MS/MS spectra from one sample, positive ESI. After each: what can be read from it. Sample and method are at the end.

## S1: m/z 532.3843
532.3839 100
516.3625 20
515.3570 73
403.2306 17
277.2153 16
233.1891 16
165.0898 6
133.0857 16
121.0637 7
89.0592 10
[M+NH4]+ of C28H50O8, probably CC(C)(C)CC(C)(C)c1ccc(OCCOCCOCCOCCOCCOCCOCCO)cc1. Retention 13.1 min.
Structure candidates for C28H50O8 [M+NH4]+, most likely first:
CC(C)(C)CC(C)(C)c1ccc(OCCOCCOCCOCCOCCOCCOCCO)cc1: 76%
CCCCCC(C)(C)c1ccc(OCCOCCOCCOCCOCCOCCOCCO)cc1: 4%
not listed: 20%
Assigned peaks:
121.0637 C8H9O+
165.0898 C10H13O2+
233.1891 C16H25O+ (piece *CCOc1ccc(C(C)(C)CC(C)(C)C)cc1)
277.2153 C18H29O2+ (piece *CCOCCOc1ccc(C(C)(C)CC(C)(C)C)cc1)
403.2306 C20H35O8+ (piece *c1ccc(OCCOCCOCCOCCOCCOCCOCCO)cc1)
515.3570 C28H51O8+ (NH3 lost)
532.3839 C28H54NO8+ precursor

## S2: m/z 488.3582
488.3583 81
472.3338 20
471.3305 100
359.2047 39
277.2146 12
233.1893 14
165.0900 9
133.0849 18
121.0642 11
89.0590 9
[M+NH4]+ of C26H46O7, probably CC(C)(C)CC(C)(C)c1ccc(OCCOCCOCCOCCOCCOCCO)cc1. Class: Benzene and substituted derivatives. Retention 13.1 min.
Structure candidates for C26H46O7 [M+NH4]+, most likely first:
CC(C)(C)CC(C)(C)c1ccc(OCCOCCOCCOCCOCCOCCO)cc1: 77%
not listed: 23%
Assigned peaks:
121.0642 C8H9O+
165.0900 C10H13O2+
233.1893 C16H25O+ (piece *CCOc1ccc(C(C)(C)CC(C)(C)C)cc1)
359.2047 C18H31O7+ (piece *c1ccc(OCCOCCOCCOCCOCCOCCO)cc1)
471.3305 C26H47O7+ (NH3 lost)
488.3583 C26H50NO7+ precursor

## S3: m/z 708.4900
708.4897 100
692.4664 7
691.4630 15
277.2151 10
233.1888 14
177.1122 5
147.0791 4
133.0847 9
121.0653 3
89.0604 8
[M+NH4]+ of C36H66O12; best candidate, uncertain: Octoxynol-11, CC(C)(C)CC(C)(C)c1ccc(OCCOCCOCCOCCOCCOCCOCCOCCOCCOCCOCCO)cc1. Retention 13.1 min.
Structure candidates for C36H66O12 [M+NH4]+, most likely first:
Octoxynol-11, CC(C)(C)CC(C)(C)c1ccc(OCCOCCOCCOCCOCCOCCOCCOCCOCCOCCOCCO)cc1: 51%
CCCCCCCCc1ccc(OCCOCCOCCOCCOCCOCCOCCOCCOCCOCCOCCO)cc1: 11%
not listed: 38%
Assigned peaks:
89.0604 C4H9O2+
121.0653 C8H9O+
133.0847 C6H13O3+
147.0791 C10H11O+
177.1122 C8H17O4+
233.1888 C16H25O+
277.2151 C18H29O2+
691.4630 C36H67O12+ (NH3 lost)
708.4897 C36H70NO12+ precursor

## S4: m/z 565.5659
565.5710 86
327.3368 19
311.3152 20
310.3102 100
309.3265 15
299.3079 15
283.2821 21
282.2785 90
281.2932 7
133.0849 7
Likely N-[2-(hexadecanoylamino)ethyl]octadecanamide, CCCCCCCCCCCCCCCCCC(=O)NCCNC(=O)CCCCCCCCCCCCCCC or a close isomer (C36H72N2O2, [M+H]+). Retention 13.1 min.
Structure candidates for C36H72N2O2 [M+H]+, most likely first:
N-[2-(hexadecanoylamino)ethyl]octadecanamide, CCCCCCCCCCCCCCCCCC(=O)NCCNC(=O)CCCCCCCCCCCCCCC: 72%
not listed: 28%
Assigned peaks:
281.2932 C18H37N2+
282.2785 C18H36NO+
299.3079 C18H39N2O+
309.3265 C20H41N2+
310.3102 C20H40NO+
327.3368 C20H43N2O+
565.5710 C36H73N2O2+ precursor

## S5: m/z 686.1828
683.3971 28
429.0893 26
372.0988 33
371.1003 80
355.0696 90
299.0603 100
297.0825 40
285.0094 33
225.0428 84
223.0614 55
Reads as siloxane background ion. Retention 13.1 min.

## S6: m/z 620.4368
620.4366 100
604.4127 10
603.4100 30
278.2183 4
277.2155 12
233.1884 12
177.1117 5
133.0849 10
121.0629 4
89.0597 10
[M+NH4]+ of C32H58O10; best candidate, uncertain: Igepal CA, CC(C)(C)CC(C)(C)c1ccc(OCCOCCOCCOCCOCCOCCOCCOCCOCCO)cc1. Retention 13.1 min.
Structure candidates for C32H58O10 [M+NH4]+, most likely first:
Igepal CA, CC(C)(C)CC(C)(C)c1ccc(OCCOCCOCCOCCOCCOCCOCCOCCOCCO)cc1: 59%
CCCCCCCCc1ccc(OCCOCCOCCOCCOCCOCCOCCOCCOCCO)cc1: 13%
not listed: 28%
Assigned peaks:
89.0597 C4H9O2+
121.0629 C8H9O+
133.0849 C6H13O3+
177.1117 C8H17O4+
233.1884 C16H25O+
277.2155 C18H29O2+
603.4100 C32H59O10+ (NH3 lost)
620.4366 C32H62NO10+ precursor

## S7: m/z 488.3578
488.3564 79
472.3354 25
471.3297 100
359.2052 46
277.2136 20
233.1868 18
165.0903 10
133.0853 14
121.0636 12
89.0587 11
[M+NH4]+ of C26H46O7, probably CC(C)(C)CC(C)(C)c1ccc(OCCOCCOCCOCCOCCOCCO)cc1. Class: Benzene and substituted derivatives. Retention 13.1 min.
Structure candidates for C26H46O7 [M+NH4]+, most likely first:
CC(C)(C)CC(C)(C)c1ccc(OCCOCCOCCOCCOCCOCCO)cc1: 77%
not listed: 23%
Assigned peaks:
121.0636 C8H9O+
165.0903 C10H13O2+
233.1868 C16H25O+ (piece *CCOc1ccc(C(C)(C)CC(C)(C)C)cc1)
359.2052 C18H31O7+ (piece *c1ccc(OCCOCCOCCOCCOCCOCCO)cc1)
471.3297 C26H47O7+ (NH3 lost)

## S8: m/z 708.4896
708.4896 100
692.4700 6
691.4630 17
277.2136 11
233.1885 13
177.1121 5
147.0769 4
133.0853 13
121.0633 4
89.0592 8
[M+NH4]+ of C36H66O12; best candidate, uncertain: Octoxynol-11, CC(C)(C)CC(C)(C)c1ccc(OCCOCCOCCOCCOCCOCCOCCOCCOCCOCCOCCO)cc1. Retention 13.1 min.
Structure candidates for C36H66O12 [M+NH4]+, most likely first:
Octoxynol-11, CC(C)(C)CC(C)(C)c1ccc(OCCOCCOCCOCCOCCOCCOCCOCCOCCOCCOCCO)cc1: 52%
CCCCCCCCc1ccc(OCCOCCOCCOCCOCCOCCOCCOCCOCCOCCOCCO)cc1: 11%
not listed: 37%
Assigned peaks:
89.0592 C4H9O2+
121.0633 C8H9O+
133.0853 C6H13O3+
177.1121 C8H17O4+
233.1885 C16H25O+
277.2136 C18H29O2+
691.4630 C36H67O12+ (NH3 lost)

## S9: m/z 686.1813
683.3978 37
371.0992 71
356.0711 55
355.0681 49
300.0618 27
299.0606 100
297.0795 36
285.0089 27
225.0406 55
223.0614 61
Reads as siloxane background ion. A better scan would help confirm this. Retention 13.1 min.

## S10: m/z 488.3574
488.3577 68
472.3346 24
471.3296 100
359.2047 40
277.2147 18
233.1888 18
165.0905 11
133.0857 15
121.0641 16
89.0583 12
[M+NH4]+ of C26H46O7, probably CC(C)(C)CC(C)(C)c1ccc(OCCOCCOCCOCCOCCOCCO)cc1. Class: Benzene and substituted derivatives. Retention 13.2 min.
Structure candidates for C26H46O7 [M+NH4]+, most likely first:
CC(C)(C)CC(C)(C)c1ccc(OCCOCCOCCOCCOCCOCCO)cc1: 77%
not listed: 23%
Assigned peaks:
121.0641 C8H9O+
165.0905 C10H13O2+
233.1888 C16H25O+ (piece *CCOc1ccc(C(C)(C)CC(C)(C)C)cc1)
359.2047 C18H31O7+ (piece *c1ccc(OCCOCCOCCOCCOCCOCCO)cc1)
471.3296 C26H47O7+ (NH3 lost)
488.3577 C26H50NO7+ precursor

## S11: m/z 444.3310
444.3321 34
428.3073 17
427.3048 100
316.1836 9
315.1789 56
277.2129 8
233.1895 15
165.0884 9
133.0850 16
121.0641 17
[M+NH4]+ of C24H42O6, probably CC(C)(C)CC(C)(C)c1ccc(OCCOCCOCCOCCOCCO)cc1. Retention 13.2 min.
Structure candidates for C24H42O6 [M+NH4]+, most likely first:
CC(C)(C)CC(C)(C)c1ccc(OCCOCCOCCOCCOCCO)cc1: 74%
CCCCCC(C)(C)c1ccc(OCCOCCOCCOCCOCCO)cc1: 5%
not listed: 21%
Assigned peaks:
121.0641 C8H9O+
233.1895 C16H25O+ (piece *CCOc1ccc(C(C)(C)CC(C)(C)C)cc1)
315.1789 C16H27O6+ (piece *c1ccc(OCCOCCOCCOCCOCCO)cc1)
427.3048 C24H43O6+ (NH3 lost)
444.3321 C24H46NO6+ precursor

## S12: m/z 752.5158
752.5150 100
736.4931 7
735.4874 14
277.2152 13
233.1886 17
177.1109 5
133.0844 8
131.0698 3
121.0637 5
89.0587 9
Tentatively CC(C)(C)CC(C)(C)c1ccc(OCCOCCOCCOCCOCCOCCOCCOCCOCCOCCOCCOCCO)cc1 or a related isomer (C38H70O13, [M+NH4]+). Retention 13.2 min.
Structure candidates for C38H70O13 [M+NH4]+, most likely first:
CC(C)(C)CC(C)(C)c1ccc(OCCOCCOCCOCCOCCOCCOCCOCCOCCOCCOCCOCCO)cc1: 46%
CCCCCCCCc1ccc(OCCOCCOCCOCCOCCOCCOCCOCCOCCOCCOCCOCCO)cc1: 12%
not listed: 42%
Assigned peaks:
89.0587 C4H9O2+
121.0637 C8H9O+
131.0698 C6H11O3+
133.0844 C6H13O3+
177.1109 C8H17O4+
233.1886 C16H25O+
277.2152 C18H29O2+
735.4874 C38H71O13+ (NH3 lost)
752.5150 C38H74NO13+ precursor

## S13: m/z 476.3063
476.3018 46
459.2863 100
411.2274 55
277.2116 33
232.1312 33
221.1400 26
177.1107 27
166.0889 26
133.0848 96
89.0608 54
Tentative composition C20H46NO11+. Retention 13.2 min.

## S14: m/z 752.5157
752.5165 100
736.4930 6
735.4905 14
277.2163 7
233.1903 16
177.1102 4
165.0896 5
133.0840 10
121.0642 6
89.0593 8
Tentatively CC(C)(C)CC(C)(C)c1ccc(OCCOCCOCCOCCOCCOCCOCCOCCOCCOCCOCCOCCO)cc1 or a related isomer (C38H70O13, [M+NH4]+). Retention 13.2 min.
Structure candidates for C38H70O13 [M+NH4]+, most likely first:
CC(C)(C)CC(C)(C)c1ccc(OCCOCCOCCOCCOCCOCCOCCOCCOCCOCCOCCOCCO)cc1: 47%
CCCCCCCCc1ccc(OCCOCCOCCOCCOCCOCCOCCOCCOCCOCCOCCOCCO)cc1: 12%
not listed: 41%
Assigned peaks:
89.0593 C4H9O2+
121.0642 C8H9O+
133.0840 C6H13O3+
165.0896 C10H13O2+
177.1102 C8H17O4+
233.1903 C16H25O+
277.2163 C18H29O2+
735.4905 C38H71O13+ (NH3 lost)
752.5165 C38H74NO13+ precursor

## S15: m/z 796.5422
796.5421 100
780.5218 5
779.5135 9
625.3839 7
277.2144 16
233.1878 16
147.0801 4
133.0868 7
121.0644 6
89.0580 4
Tentatively Triton X-100.13, CC(C)(C)CC(C)(C)c1ccc(OCCOCCOCCOCCOCCOCCOCCOCCOCCOCCOCCOCCOCCO)cc1 or a related isomer (C40H74O14, [M+NH4]+). Retention 13.2 min.
Structure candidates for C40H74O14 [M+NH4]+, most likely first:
Triton X-100.13, CC(C)(C)CC(C)(C)c1ccc(OCCOCCOCCOCCOCCOCCOCCOCCOCCOCCOCCOCCOCCO)cc1: 49%
CCCCCCCCc1ccc(OCCOCCOCCOCCOCCOCCOCCOCCOCCOCCOCCOCCOCCO)cc1: 11%
not listed: 40%
Assigned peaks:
89.0580 C4H9O2+
121.0644 C8H9O+
133.0868 C6H13O3+
147.0801 C10H11O+
233.1878 C16H25O+
277.2144 C18H29O2+
625.3839 C30H57O13+ (C10H21NO lost)
779.5135 C40H75O14+ (NH3 lost)
796.5421 C40H78NO14+ precursor

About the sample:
Organism: Citrus sinensis
Acquired on: maXis 4G
Study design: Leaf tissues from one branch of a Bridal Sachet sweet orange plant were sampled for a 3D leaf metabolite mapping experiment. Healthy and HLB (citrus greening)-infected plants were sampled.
This injection: extract: ethanol (100%); material: leaf
Title: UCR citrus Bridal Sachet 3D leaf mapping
